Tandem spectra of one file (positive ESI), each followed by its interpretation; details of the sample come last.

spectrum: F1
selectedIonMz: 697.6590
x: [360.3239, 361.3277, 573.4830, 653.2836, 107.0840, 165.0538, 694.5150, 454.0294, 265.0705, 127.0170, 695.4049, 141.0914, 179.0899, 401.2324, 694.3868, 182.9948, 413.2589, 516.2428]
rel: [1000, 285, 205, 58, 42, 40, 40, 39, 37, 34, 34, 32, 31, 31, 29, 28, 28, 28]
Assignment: Ion formula C44H86N2NaO2+; adduct and structure open. This scan alone may not settle the call. Eluted at 11.3 min.
Peak assignments: 360.3239 = C22H43NNaO+

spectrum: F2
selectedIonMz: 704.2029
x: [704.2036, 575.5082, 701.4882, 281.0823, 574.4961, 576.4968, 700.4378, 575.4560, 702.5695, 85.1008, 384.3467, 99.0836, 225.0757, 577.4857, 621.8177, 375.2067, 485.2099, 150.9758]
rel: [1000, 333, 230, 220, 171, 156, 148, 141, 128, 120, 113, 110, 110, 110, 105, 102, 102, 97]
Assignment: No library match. Formula: undetermined. By mass alone: 85.1008 C6H13+. Eluted at 11.4 min.

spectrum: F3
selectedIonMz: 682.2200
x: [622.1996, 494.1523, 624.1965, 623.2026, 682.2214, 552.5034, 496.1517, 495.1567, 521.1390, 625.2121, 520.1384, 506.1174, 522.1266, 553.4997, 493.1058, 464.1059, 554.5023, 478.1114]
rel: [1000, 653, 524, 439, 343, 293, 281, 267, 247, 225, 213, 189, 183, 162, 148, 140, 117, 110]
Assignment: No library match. Formula: undetermined. Mass differences fit C2H4O2 to 622.1996. Eluted at 11.6 min.

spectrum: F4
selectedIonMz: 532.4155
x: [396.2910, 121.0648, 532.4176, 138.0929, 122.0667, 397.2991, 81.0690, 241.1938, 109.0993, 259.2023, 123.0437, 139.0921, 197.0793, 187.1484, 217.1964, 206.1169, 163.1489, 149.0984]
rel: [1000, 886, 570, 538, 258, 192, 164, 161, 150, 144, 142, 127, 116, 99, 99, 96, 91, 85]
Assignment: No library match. Formula: undetermined. By mass alone: 123.0437 C7H7O2+, 121.0648 C8H9O+. Eluted at 11.6 min.

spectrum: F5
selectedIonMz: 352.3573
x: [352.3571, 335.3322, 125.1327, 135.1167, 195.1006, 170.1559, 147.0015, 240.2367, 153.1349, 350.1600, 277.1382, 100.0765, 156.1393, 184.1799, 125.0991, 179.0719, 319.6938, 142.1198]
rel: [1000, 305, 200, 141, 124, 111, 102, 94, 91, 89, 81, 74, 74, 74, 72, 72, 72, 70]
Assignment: Tentative composition C23H46NO+. Eluted at 11.7 min.

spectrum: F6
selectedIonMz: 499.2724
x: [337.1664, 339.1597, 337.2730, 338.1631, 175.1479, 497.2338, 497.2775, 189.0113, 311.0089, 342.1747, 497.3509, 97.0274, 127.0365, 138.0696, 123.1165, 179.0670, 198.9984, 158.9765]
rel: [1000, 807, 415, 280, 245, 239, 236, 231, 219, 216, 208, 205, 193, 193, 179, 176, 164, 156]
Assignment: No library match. Formula: undetermined. By mass alone: 123.1165 C9H15+. Eluted at 12.0 min.

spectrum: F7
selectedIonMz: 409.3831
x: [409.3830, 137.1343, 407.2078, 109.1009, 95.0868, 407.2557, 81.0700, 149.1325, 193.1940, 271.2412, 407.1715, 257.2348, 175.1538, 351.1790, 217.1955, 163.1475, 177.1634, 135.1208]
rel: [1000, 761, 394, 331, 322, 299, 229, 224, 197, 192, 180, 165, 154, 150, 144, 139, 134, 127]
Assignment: Ion formula C30H49+; adduct and structure open. This scan alone may not settle the call. Eluted at 12.7 min.

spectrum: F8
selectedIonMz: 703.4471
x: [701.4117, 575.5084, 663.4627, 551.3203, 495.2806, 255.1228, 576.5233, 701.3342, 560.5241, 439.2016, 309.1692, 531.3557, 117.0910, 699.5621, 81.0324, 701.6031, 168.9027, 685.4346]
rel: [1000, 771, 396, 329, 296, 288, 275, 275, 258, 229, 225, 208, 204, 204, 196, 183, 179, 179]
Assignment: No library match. Formula: undetermined. Mass differences fit H2O to 685.4346. By mass alone: 117.0910 C6H13O2+. Eluted at 14.1 min.

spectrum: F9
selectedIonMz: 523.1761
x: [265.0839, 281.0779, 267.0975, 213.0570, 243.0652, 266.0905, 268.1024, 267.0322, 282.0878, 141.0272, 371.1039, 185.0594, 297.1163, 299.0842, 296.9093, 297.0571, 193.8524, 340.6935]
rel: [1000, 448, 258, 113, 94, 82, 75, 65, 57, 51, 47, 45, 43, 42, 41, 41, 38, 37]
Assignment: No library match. Formula: undetermined. Eluted at 15.0 min.

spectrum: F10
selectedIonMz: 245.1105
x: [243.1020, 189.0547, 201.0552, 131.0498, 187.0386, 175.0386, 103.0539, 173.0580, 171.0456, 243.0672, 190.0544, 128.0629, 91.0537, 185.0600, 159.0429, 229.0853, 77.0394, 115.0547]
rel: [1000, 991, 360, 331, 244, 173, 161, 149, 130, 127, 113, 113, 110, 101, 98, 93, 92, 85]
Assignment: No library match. Formula: undetermined. By mass alone: 115.0547 C9H7+, 103.0539 C8H7+, 91.0537 C7H7+. Eluted at 15.0 min.

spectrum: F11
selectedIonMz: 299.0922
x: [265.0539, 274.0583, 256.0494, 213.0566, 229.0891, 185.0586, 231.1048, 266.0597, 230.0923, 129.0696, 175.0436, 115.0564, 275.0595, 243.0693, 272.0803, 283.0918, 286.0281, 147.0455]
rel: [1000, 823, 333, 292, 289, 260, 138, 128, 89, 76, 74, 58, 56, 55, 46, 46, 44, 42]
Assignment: Ion formula C17H15O5+; adduct and structure open. This scan alone may not settle the call. Much of the strong signal is not assigned to this ion. Eluted at 15.0 min.

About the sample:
Source: Citrus sinensis
Instrument: maXis 4G
Preparation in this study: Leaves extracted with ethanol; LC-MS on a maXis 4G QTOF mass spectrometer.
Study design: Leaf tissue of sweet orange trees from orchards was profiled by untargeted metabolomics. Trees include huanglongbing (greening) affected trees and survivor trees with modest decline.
Method: maXis 4G LC-MS
Extract: ethanol
Material: leaf
Data set: UCR citrus survivor study orchard samples 2018
